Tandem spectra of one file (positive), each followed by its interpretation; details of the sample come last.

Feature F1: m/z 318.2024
86.0606/1
86.0970/17 C5H12N+
87.0558/11 C3H7N2O+
114.0916/8 C6H12NO+
118.0865/2
128.1072/2
132.1020/4 C6H14NO2+ (C8H14N2O3 lost)
159.1128/100 C7H15N2O2+ (C7H13NO3 lost)
173.1285/43 C8H17N2O2+ (C6H11NO3 lost)
187.1077/23 C8H15N2O3+ (C6H13NO2 lost)
201.1234/9 C9H17N2O3+ (C5H11NO2 lost)
231.1702/2
Call: Ion C14H28N3O5+, likely [M+H]+ of C14H27N3O5; structure open. (p = 0.98). Eluted at 1.6 min.
Ranked candidates for C14H27N3O5 [M+H]+: Ser-Val-Leu, CC(C)CC(NC(=O)C(NC(=O)C(N)CO)C(C)C)C(=O)O, p=25%; Ser-Val-Ile, CCC(C)C(NC(=O)C(NC(=O)C(N)CO)C(C)C)C(=O)O, p=12%; something else, p=63%

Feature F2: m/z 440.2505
86.0970/35 C5H12N+
116.0709/24 C5H10NO2+
127.0867/76 C6H11N2O+
155.0815/100 C7H11N2O2+
173.0921/44 C7H13N2O3+
183.1492/14 C10H19N2O+
211.1441/2
212.1029/8 C9H14N3O3+
222.1602/4
240.1706/16 C12H22N3O2+
250.1548/15 C13H20N3O2+ (C7H14N2O4 lost)
268.1654/25 C13H22N3O3+ (C7H12N2O3 lost)
286.1760/3
297.1920/14 C14H25N4O3+ (C6H9NO3 lost)
325.1868/25 C15H25N4O4+ (C5H9NO2 lost)
383.2288/2
422.2406/2
440.2504/27 precursor
Call: [M+H]+ of C20H33N5O6; a weak lead is CC(C)CC(NC(=O)C1CCCN1C(=O)CN)C(=O)NCC(=O)N1CCCC1C(=O)O or something close to it. (p = 0.56). Eluted at 1.8 min.
Ranked candidates for C20H33N5O6 [M+H]+: CC(C)CC(NC(=O)C1CCCN1C(=O)CN)C(=O)NCC(=O)N1CCCC1C(=O)O, p=56%; CCC(C)C(NC(=O)C1CCCN1C(=O)CN)C(=O)NCC(=O)N1CCCC1C(=O)O, p=14%; something else, p=30%

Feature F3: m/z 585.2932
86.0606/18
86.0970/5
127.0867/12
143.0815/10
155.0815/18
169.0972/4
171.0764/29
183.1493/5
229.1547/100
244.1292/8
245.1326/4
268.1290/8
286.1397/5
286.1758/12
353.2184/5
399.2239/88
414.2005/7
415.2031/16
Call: Small ions: 171.0764 C7H11N2O3+, 143.0815 C6H11N2O2+, 86.0970 C5H12N+, 86.0606 C4H8NO+. Eluted at 1.7 min.

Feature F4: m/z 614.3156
86.0606/11 C4H8NO+
86.0970/16 C5H12N+
127.0867/55 C6H11N2O+
129.1024/26 C6H13N2O+
155.0815/74 C7H11N2O2+
157.0972/17 C7H13N2O2+
172.1079/9 C7H14N3O2+
187.0714/22 C7H11N2O4+
189.0869/18 C7H13N2O4+
199.1078/16 C9H15N2O3+
205.0819/19 C7H13N2O5+
227.1026/26 C10H15N2O4+
284.1241/28
302.1346/100
359.1560/61 C14H23N4O7+
408.2242/9
458.2244/31 C19H32N5O8+ (C7H12N2O2 lost)
614.3191/18 precursor
Call: Ion C26H44N7O10+, likely [M+H]+ of C26H43N7O10; structure open. Class: Polypeptides. A better scan would help confirm this. (p = 0.84). Eluted at 1.7 min.

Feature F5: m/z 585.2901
86.0606/13 C4H8NO+
86.0969/3
127.0867/9 C6H11N2O+
141.0659/3
143.0815/7 C6H11N2O2+
155.0815/12 C7H11N2O2+
159.0765/4
171.0764/21 C7H11N2O3+
183.1493/3
187.0714/2
229.1547/100 C11H21N2O3+
268.1291/5 C12H18N3O4+
286.1400/5 C12H20N3O5+
286.1759/12 C13H24N3O4+
353.2180/5
381.2132/2
399.2238/89
415.1964/2
Call: Ion C25H41N6O10+, likely [M+H]+ of C25H40N6O10; structure open. (p = 0.76). Eluted at 1.8 min.

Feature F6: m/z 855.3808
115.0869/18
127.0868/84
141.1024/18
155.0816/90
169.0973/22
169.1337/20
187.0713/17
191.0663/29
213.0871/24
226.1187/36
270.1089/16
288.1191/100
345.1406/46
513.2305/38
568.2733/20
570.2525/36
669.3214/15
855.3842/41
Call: Tentative composition C36H56N9O13S+. What was isolated is the M+1 isotope of that ion. (p = 0.52). Eluted at 1.7 min.

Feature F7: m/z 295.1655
86.0970/100 C5H12N+
136.0757/16 C8H10NO+ (C7H13NO3 lost)
165.0546/7 C9H9O3+ (C6H14N2O lost)
182.0812/15 C9H12NO3+ (C6H11NO lost)
249.1600/2
295.1650/5 precursor
Call: [M+H]+ of C15H22N2O4; a weak lead is H-Leu-Tyr-OH, CC(C)CC(N)C(=O)NC(Cc1ccc(O)cc1)C(=O)O or something close to it. Class: Carboxylic acids and derivatives. (p = 0.65). Eluted at 1.7 min.
Ranked candidates for C15H22N2O4 [M+H]+: H-Leu-Tyr-OH, CC(C)CC(N)C(=O)NC(Cc1ccc(O)cc1)C(=O)O, p=65%; Ile-Tyr, CCC(C)C(N)C(=O)NC(Cc1ccc(O)cc1)C(=O)O, p=11%; something else, p=24%

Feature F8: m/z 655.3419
86.0606/15 C4H8NO+
86.0970/10 C5H12N+
127.0867/29 C6H11N2O+
143.1179/15 C7H15N2O+
155.0815/28 C7H11N2O2+
171.0764/17 C7H11N2O3+
172.1080/8 C7H14N3O2+
183.1493/10 C10H19N2O+
211.1438/7 C11H19N2O2+
260.1241/58
268.1295/7
283.1399/8
328.2231/10
357.1768/100
368.2295/9
414.1982/24 C17H28N5O7+
485.2355/17
655.3414/19 precursor
Call: Tentative composition C28H47N8O10+. (p = 0.58). Eluted at 1.6 min.

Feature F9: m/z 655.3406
86.0606/18 C4H8NO+
86.0970/11 C5H12N+
127.0867/30 C6H11N2O+
143.1179/16 C7H15N2O+
155.0815/31 C7H11N2O2+
169.0971/6 C8H13N2O2+
171.0764/21 C7H11N2O3+
171.1127/7 C8H15N2O2+
172.1080/8 C7H14N3O2+
226.1187/6 C10H16N3O3+
260.1241/59
268.1293/8
283.1399/8
357.1768/100
368.2299/10
414.1982/24 C17H28N5O7+
485.2355/28 C20H33N6O8+ (C8H14N2O2 lost)
655.3414/20 precursor
Call: Tentative composition C28H47N8O10+. (p = 0.58). Eluted at 1.7 min.

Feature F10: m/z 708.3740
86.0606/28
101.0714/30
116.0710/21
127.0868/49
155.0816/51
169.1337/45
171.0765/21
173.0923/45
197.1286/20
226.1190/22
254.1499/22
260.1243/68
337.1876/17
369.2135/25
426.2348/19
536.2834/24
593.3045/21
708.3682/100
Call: Small ions: 171.0765 C7H11N2O3+, 127.0868 C6H11N2O+, 116.0710 C5H10NO2+, 101.0714 C4H9N2O+, 86.0606 C4H8NO+. Eluted at 1.7 min.

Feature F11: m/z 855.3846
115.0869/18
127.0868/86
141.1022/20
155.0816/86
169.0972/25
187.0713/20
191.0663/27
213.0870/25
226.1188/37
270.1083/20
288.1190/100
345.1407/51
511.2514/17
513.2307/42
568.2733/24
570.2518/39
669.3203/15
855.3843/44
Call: Small ions: 115.0869 C5H11N2O+. Eluted at 1.7 min.

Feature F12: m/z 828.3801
86.0606/17 C4H8NO+
115.0869/26 C5H11N2O+
127.0868/51 C6H11N2O+
155.0815/63 C7H11N2O2+
169.1336/100 C9H17N2O+
171.0765/21 C7H11N2O3+
187.0715/20 C7H11N2O4+
197.1285/21 C10H17N2O2+
217.1183/40 C9H17N2O4+
224.1031/22 C10H14N3O3+
254.1497/20 C12H20N3O3+
256.1293/29
270.1086/17
274.1396/19
470.2611/23
537.2321/18
555.2411/26
828.3746/55 precursor
Call: Tentative composition C34H54N9O15+. (p = 0.59). Eluted at 1.8 min.

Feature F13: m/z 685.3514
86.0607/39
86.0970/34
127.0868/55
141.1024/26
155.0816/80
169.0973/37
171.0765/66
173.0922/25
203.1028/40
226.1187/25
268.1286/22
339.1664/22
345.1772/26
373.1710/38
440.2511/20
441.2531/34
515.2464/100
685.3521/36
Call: Small ions: 171.0765 C7H11N2O3+, 86.0970 C5H12N+, 86.0607 C4H8NO+. Eluted at 1.7 min.

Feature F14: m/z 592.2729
86.0606/37 C4H8NO+
115.0869/6 C5H11N2O+
120.0810/13 C8H10N+
143.0816/38 C6H11N2O2+
147.0765/11 C5H11N2O3+
171.0764/97 C7H11N2O3+
177.1023/13 C10H13N2O+
188.1032/13 C7H14N3O3+
214.1187/15 C9H16N3O3+
218.1137/6 C8H16N3O4+
242.1136/100
285.1556/20
313.1506/38
388.1828/100 C15H26N5O7+
418.2084/12
446.2034/12 C21H28N5O6+ (C5H10N2O3 lost)
489.2461/7 C23H33N6O6+ (C3H5NO3 lost)
517.2410/9 C24H33N6O7+ (C2H5NO2 lost)
Call: Ion C26H38N7O9+, likely [M+H]+ of C26H37N7O9; structure open. (p = 0.82). Eluted at 1.7 min.
Ranked candidates for C26H37N7O9 [M+H]+: CC(NC(=O)CNC(=O)C1CC(O)CN1C(=O)C(Cc1ccccc1)NC(=O)CN)C(=O)NC(C)C(=O)NCC(=O)O (in silico), p=15%; something else, p=85%

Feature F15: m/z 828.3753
86.0606/18 C4H8NO+
115.0869/27 C5H11N2O+
127.0867/53 C6H11N2O+
155.0816/57 C7H11N2O2+
169.1336/100 C9H17N2O+
171.0763/19 C7H11N2O3+
187.0714/19 C7H11N2O4+
197.1286/25 C10H17N2O2+
213.1232/16 C10H17N2O3+
217.1184/42 C9H17N2O4+
224.1028/21 C10H14N3O3+
254.1499/22 C12H20N3O3+
256.1290/30 C11H18N3O4+
270.1091/16
274.1396/21
470.2605/23
555.2411/27
828.3746/60 precursor
Call: Tentative composition C34H54N9O15+. (p = 0.59). Eluted at 1.8 min.

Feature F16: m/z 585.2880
86.0606/13 C4H8NO+
86.0970/3
127.0867/9 C6H11N2O+
141.0658/4
143.0815/8 C6H11N2O2+
155.0815/13 C7H11N2O2+
159.0764/4
171.0764/23 C7H11N2O3+
183.1492/3
187.0713/2
229.1547/100 C11H21N2O3+
268.1293/5 C12H18N3O4+
286.1402/4 C12H20N3O5+
286.1761/13 C13H24N3O4+
353.2183/4
381.2130/2
399.2238/88
415.1970/2
Call: Ion C25H41N6O10+, likely [M+H]+ of C25H40N6O10; structure open. Class: Carboxylic acids and derivatives. (p = 0.76). Eluted at 1.8 min.

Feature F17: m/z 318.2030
86.0606/5 C4H8NO+
86.0969/17 C5H12N+
87.0558/10 C3H7N2O+
114.0916/9 C6H12NO+
118.0865/2
128.1072/1
132.1019/5 C6H14NO2+ (C8H14N2O3 lost)
143.0815/1
159.1128/100 C7H15N2O2+ (C7H13NO3 lost)
171.0764/2
173.1284/32 C8H17N2O2+ (C6H11NO3 lost)
187.1077/25 C8H15N2O3+ (C6H13NO2 lost)
201.1233/8 C9H17N2O3+ (C5H11NO2 lost)
205.1182/2
219.1339/2
231.1701/2
Call: Ion C14H28N3O5+, likely [M+H]+ of C14H27N3O5; structure open. Class: Carboxylic acids and derivatives. (p = 0.98). Eluted at 1.7 min.
Ranked candidates for C14H27N3O5 [M+H]+: Ser-Val-Leu, CC(C)CC(NC(=O)C(NC(=O)C(N)CO)C(C)C)C(=O)O, p=25%; Ser-Val-Ile, CCC(C)C(NC(=O)C(NC(=O)C(N)CO)C(C)C)C(=O)O, p=12%; something else, p=63%

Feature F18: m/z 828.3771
86.0606/23 C4H8NO+
115.0869/24 C5H11N2O+
127.0868/57 C6H11N2O+
155.0815/67 C7H11N2O2+
169.1336/100 C9H17N2O+
171.0764/22 C7H11N2O3+
187.0715/19 C7H11N2O4+
197.1285/25 C10H17N2O2+
213.1234/19 C10H17N2O3+
217.1184/44 C9H17N2O4+
224.1028/20 C10H14N3O3+
254.1501/22 C12H20N3O3+
256.1292/34
274.1396/23
470.2606/28
537.2300/17
555.2413/27
828.3743/58 precursor
Call: Tentative composition C34H54N9O15+. (p = 0.59). Eluted at 1.6 min.

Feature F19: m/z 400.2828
86.0969/81 C5H12N+
132.1019/4 C6H14NO2+
138.0913/3
139.0753/2
156.1018/100 C8H14NO2+
167.0813/2
199.1804/3
245.1857/37 C12H25N2O3+ (C8H13NO2 lost)
Call: Ion C20H38N3O5+, likely [M+H]+ of C20H37N3O5; structure open. (p = 0.87). Eluted at 1.7 min.
Ranked candidates for C20H37N3O5 [M+H]+: CCCCC(NC(=O)C(CC(C)C)NC(=O)C(CC(C)C)NC(C)=O)C(=O)O, p=26%; something else, p=74%

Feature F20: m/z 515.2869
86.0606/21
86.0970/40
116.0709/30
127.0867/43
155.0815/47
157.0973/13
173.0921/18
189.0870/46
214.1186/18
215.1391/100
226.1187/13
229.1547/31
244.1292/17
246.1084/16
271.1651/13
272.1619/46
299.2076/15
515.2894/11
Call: Small ions: 173.0921 C7H13N2O3+, 116.0709 C5H10NO2+, 86.0970 C5H12N+, 86.0606 C4H8NO+. Candidate ion formulas, none certain: C27H39N4O6+, score 0.20. Eluted at 1.7 min.

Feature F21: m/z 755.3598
86.0606/43 C4H8NO+
86.0970/11 C5H12N+
127.0868/19 C6H11N2O+
143.0815/21 C6H11N2O2+
143.1180/6 C7H15N2O+
155.0816/19 C7H11N2O2+
171.0765/80 C7H11N2O3+
205.0819/8 C7H13N2O5+
211.1076/7 C10H15N2O3+
268.1293/12
286.1396/9
318.1295/56
381.1768/5
410.2419/6
415.1824/100
472.2028/5
585.2517/99
755.3631/11 precursor
Call: Tentative composition C32H51N8O13+. (p = 0.68). Eluted at 1.7 min.

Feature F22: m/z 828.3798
86.0606/26 C4H8NO+
115.0870/29 C5H11N2O+
127.0868/54 C6H11N2O+
155.0816/67 C7H11N2O2+
169.1336/100 C9H17N2O+
171.0765/29 C7H11N2O3+
187.0715/19 C7H11N2O4+
197.1286/22 C10H17N2O2+
213.1235/19 C10H17N2O3+
217.1184/40 C9H17N2O4+
224.1030/23 C10H14N3O3+
254.1499/20 C12H20N3O3+
256.1292/31
274.1397/24
470.2611/25
537.2304/17
555.2414/26
828.3749/61 precursor
Call: Tentative composition C34H54N9O15+. (p = 0.59). Eluted at 1.7 min.

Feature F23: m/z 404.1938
86.0969/87 C5H12N+
87.1002/6
110.0716/5 C5H8N3+
132.1019/5 C6H14NO2+
137.0709/8 C7H9N2O+
165.0660/4 C8H9N2O2+
193.1335/36 C11H17N2O+
200.0816/4 C11H10N3O+
217.1083/20
221.1284/88 C12H17N2O2+ (C7H9N3O3 lost)
245.1033/32 C12H13N4O2+ (C7H13NO3 lost)
245.1858/36
246.1892/7
249.1232/22 C13H17N2O3+ (C6H9N3O2 lost)
263.1139/4 C12H15N4O3+ (C7H11NO2 lost)
273.0980/15 C13H13N4O3+ (C6H13NO2 lost)
358.1869/19 C18H24N5O3+ (CH2O2 lost)
404.1924/100 precursor
Call: Ion C19H26N5O5+, likely [M+H]+ of C19H25N5O5; structure open. (p = 0.72). Eluted at 1.8 min.

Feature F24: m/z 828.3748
86.0606/21 C4H8NO+
115.0869/26 C5H11N2O+
127.0868/53 C6H11N2O+
155.0815/65 C7H11N2O2+
169.1336/100 C9H17N2O+
171.0764/25 C7H11N2O3+
187.0714/19 C7H11N2O4+
197.1284/22 C10H17N2O2+
217.1184/41 C9H17N2O4+
224.1030/24 C10H14N3O3+
254.1499/21 C12H20N3O3+
256.1292/32
274.1398/24
470.2613/24
537.2312/17
555.2414/26
612.2615/18
828.3743/55 precursor
Call: Tentative composition C34H54N9O15+. (p = 0.59). Eluted at 1.6 min.

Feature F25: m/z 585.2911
86.0606/17 C4H8NO+
86.0970/4
127.0868/11 C6H11N2O+
141.0659/3
143.0816/10 C6H11N2O2+
155.0815/16 C7H11N2O2+
159.0764/4
171.0764/26 C7H11N2O3+
183.1493/4 C10H19N2O+
229.1547/100 C11H21N2O3+
244.1291/5 C10H18N3O4+
268.1291/6 C12H18N3O4+
286.1399/5 C12H20N3O5+
286.1758/12 C13H24N3O4+
353.2184/4
399.2239/89
414.2007/5
415.2031/9 C14H31N4O10+ (C11H10N2 lost)
Call: Ion C25H41N6O10+, likely [M+H]+ of C25H40N6O10; structure open. A better scan would help confirm this. (p = 0.70). Eluted at 1.7 min.

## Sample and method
MS platform: Q Exactive
Preparation in this study: Culture extracts, PPL solid-phase extraction, with or without acidification to pH 2; Q Exactive DDA-MS/MS, native ESI with or without post-column iron addition.
Extract: PPL SPE, acidified to pH 2
Run type: medium control
Medium: iron-free medium
Study: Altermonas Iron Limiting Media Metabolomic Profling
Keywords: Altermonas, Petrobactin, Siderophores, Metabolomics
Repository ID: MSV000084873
